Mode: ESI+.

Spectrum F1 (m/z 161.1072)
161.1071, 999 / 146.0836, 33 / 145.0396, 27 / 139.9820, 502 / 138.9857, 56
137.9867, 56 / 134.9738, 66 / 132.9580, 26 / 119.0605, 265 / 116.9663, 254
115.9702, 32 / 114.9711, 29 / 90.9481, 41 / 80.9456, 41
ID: Best ion formula, uncertain: C10H13N2+. The call may need more than this one scan. Eluted at 1.9 min.

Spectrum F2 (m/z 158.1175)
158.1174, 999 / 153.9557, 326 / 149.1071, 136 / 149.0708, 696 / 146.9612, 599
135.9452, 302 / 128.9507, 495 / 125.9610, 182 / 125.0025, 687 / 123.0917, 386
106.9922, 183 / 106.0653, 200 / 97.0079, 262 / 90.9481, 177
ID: Best ion formula, uncertain: C8H16NO2+. The call may need more than this one scan. Much of the strong signal is not assigned to this ion. Eluted at 2.0 min.

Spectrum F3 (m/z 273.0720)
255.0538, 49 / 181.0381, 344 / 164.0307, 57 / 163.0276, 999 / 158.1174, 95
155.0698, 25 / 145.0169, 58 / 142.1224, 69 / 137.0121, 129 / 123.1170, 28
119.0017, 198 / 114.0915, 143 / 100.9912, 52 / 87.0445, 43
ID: Tentative formulas, best first: C10H13N2O7+ (score 0.38, explains 54%). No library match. Eluted at 1.9 min.

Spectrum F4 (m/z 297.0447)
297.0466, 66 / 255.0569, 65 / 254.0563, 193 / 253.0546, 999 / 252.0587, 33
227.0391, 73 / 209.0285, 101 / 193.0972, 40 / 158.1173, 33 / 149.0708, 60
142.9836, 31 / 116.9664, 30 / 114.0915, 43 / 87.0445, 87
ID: Losses from the precursor: CO2 to 253.0546. Small ions: 87.0445 C4H7O2+. No formula scored well. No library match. Eluted at 1.9 min.

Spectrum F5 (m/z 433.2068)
433.2064, 373 = C20H33O10+ (precursor) / 390.1833, 23 / 389.1801, 87 = C18H29O9+ (C2H4O lost) / 345.1537, 23 / 261.1329, 24
217.1068, 165 = C10H17O5+ / 173.0807, 215 = C8H13O4+ / 156.0734, 113 / 155.0701, 999 / 129.0546, 58 = C6H9O3+
127.0754, 48 = C7H11O2+ / 111.0443, 136 = C6H7O2+ / 101.0600, 22 / 83.0496, 64 = C5H7O+
ID: Tentatively 1,4,7,14,17,20-hexaoxacyclohexacosane-8,13,21,26-tetrone, O=C1CCCCC(=O)OCCOCCOC(=O)CCCCC(=O)OCCOCCO1 (C20H32O10, [M+H]+). Class: Carboxylic acids and derivatives. Eluted at 2.0 min.
Chance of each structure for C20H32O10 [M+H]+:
- 1,4,7,14,17,20-hexaoxacyclohexacosane-8,13,21,26-tetrone, O=C1CCCCC(=O)OCCOCCOC(=O)CCCCC(=O)OCCOCCO1 (0.67)
- something else (0.33)

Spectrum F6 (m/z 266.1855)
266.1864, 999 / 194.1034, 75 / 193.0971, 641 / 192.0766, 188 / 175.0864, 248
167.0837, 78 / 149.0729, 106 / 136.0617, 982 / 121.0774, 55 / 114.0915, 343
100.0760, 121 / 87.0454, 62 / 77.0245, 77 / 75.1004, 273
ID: The ion is C14H24N3O2+. A better scan would help confirm this. Eluted at 1.9 min.

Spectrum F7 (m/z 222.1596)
222.1602, 900 = C12H20N3O+ (precursor) / 205.0974, 124 / 200.9751, 55 / 155.9765, 76 / 151.0864, 320 = C8H11N2O+ (C4H9N lost)
150.0749, 62 / 149.0708, 736 = C8H9N2O+ (C4H11N lost) / 133.0858, 98 / 117.0911, 242 / 114.0917, 77 = C6H12NO+ (C6H8N2 lost)
100.0760, 999 = C5H10NO+ (C7H10N2 lost) / 89.0601, 280 / 75.1003, 370 / 75.0945, 58
ID: Ion C12H20N3O+, likely [M+H]+ of C12H19N3O; structure open. Eluted at 1.9 min.
Chance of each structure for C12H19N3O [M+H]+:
- 3-(5-amino-2-methylphenyl)-1,1-diethylurea, CCN(CC)C(=O)Nc1cc(N)ccc1C (0.05)
- 3-(3-amino-4-methylphenyl)-1,1-diethylurea, CCN(CC)C(=O)Nc1ccc(C)c(N)c1 (0.05)
- 3-(3-amino-2-methylphenyl)-1,1-diethylurea, CCN(CC)C(=O)Nc1cccc(N)c1C (0.04)
- something else (0.86)

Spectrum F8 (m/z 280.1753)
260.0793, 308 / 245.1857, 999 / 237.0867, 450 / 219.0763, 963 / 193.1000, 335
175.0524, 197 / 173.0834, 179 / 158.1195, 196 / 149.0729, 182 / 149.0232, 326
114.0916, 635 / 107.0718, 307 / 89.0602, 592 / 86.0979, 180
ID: Best ion formula, uncertain: C12H26NO6+. A better scan would help confirm this. Much of the strong signal is not assigned to this ion. Eluted at 1.9 min.

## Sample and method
Species: Homo sapiens
MS platform: Q Exactive
Preparation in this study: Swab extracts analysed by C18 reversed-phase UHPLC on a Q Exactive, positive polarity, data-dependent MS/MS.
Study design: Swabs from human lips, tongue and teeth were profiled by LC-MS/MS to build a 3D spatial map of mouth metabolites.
Method: C18 RP-UHPLC, Q Exactive, positive mode
Material: mouth swab
Data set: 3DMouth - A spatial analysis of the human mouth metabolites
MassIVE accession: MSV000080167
